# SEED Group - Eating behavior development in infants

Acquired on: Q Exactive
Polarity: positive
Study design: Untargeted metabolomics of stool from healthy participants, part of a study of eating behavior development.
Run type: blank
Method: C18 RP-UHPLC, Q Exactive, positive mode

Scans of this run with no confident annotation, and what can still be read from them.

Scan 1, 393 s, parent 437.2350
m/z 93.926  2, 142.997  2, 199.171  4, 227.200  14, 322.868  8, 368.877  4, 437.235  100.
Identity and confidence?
Ion formula C18H38NaO10+; adduct and structure open. Another ion of the same compound would help confirm this.

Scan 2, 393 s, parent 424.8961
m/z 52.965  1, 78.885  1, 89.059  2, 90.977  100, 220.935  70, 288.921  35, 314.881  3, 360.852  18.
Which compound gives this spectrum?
Reads as inorganic or metal-containing ion. This scan alone may not settle the call. Estimated probability 0.78.

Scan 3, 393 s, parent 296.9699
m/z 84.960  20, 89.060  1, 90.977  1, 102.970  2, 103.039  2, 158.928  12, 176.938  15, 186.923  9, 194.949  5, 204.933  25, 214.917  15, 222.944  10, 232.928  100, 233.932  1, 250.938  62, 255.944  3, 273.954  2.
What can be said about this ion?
Reads as inorganic or metal-containing ion. Estimated probability 0.80.

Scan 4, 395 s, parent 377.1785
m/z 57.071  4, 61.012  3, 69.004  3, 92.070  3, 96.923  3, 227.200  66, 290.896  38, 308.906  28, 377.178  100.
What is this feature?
Tentative composition C15H30NaO9+. Another ion of the same compound would help confirm this. Estimated probability 0.74.

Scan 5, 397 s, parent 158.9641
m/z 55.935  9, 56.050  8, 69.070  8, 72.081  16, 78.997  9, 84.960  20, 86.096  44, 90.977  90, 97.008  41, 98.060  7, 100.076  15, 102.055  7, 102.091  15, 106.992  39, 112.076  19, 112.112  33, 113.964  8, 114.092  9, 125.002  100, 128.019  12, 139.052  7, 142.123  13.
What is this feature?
Not annotated.

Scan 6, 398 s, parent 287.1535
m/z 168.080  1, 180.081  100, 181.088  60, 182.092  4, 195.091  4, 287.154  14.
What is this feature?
Likely formula C20H18N2 ([M+H]+, ion C20H19N2+). Estimated probability 0.72.

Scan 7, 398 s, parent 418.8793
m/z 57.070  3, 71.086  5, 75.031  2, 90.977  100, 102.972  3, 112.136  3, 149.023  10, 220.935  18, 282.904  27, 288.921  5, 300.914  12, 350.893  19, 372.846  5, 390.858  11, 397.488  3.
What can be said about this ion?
Reads as inorganic or metal-containing ion. Estimated probability 0.80.

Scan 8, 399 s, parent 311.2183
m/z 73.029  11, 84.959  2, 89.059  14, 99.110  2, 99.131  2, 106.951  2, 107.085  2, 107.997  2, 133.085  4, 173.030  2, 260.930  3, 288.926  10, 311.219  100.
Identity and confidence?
Small ions: 107.085 C8H11+, 89.059 C4H9O2+, 73.029 C3H5O2+. Often a marker: 89.059 (polyethylene glycol unit); isomers are possible.

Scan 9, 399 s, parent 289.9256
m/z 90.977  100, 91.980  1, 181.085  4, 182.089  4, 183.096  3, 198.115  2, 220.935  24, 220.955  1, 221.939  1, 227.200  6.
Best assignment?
Reads as inorganic or metal-containing ion. Estimated probability 0.80.

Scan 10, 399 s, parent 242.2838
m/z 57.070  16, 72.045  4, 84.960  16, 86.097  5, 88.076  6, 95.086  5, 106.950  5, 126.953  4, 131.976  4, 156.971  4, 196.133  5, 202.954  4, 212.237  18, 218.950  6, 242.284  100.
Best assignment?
Ion formula C16H36N+; adduct and structure open.

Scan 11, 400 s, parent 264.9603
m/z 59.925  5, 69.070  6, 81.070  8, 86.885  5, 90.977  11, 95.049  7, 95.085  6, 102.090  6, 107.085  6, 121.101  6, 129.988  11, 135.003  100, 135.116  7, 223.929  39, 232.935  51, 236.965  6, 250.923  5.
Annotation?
Mass differences fit CH4O to 232.935.

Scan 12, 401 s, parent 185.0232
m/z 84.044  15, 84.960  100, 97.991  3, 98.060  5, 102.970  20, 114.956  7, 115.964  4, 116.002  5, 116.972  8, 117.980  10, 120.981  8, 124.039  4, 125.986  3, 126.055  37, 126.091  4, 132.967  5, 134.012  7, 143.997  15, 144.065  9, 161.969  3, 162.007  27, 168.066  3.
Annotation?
Probably not a sample metabolite as such: calcium adduct ion, CaC5H9N2O3+. Estimated probability 0.68.

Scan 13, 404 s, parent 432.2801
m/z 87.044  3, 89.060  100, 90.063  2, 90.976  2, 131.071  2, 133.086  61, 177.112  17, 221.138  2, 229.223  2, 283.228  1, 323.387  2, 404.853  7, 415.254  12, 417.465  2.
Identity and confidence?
Mass differences fit NH3 to 415.254. Likely Nonaethylene glycol, OCCOCCOCCOCCOCCOCCOCCOCCOCCO (C18H38O10, [M+NH4]+). Likely class: Organooxygen compounds. Estimated probability 0.88.
Ranked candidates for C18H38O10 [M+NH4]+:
  Nonaethylene glycol, OCCOCCOCCOCCOCCOCCOCCOCCOCCO, p=0.88
  other, p=0.12

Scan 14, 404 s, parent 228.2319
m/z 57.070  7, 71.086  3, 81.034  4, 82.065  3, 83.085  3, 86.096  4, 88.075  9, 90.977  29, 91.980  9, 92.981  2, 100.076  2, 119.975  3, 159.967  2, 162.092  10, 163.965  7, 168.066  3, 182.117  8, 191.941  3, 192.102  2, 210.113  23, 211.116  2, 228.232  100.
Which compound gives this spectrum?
Ion formula C14H30NO+; adduct and structure open. This scan alone may not settle the call.

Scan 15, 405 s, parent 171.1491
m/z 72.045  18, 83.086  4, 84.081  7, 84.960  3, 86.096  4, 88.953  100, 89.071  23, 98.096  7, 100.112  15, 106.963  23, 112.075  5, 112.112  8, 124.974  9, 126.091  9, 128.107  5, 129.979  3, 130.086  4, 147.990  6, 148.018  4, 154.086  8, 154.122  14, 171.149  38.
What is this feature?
Mass differences fit NH3 to 154.122. Tentative composition C9H19N2O+. Much of the strong signal is not assigned to this ion.
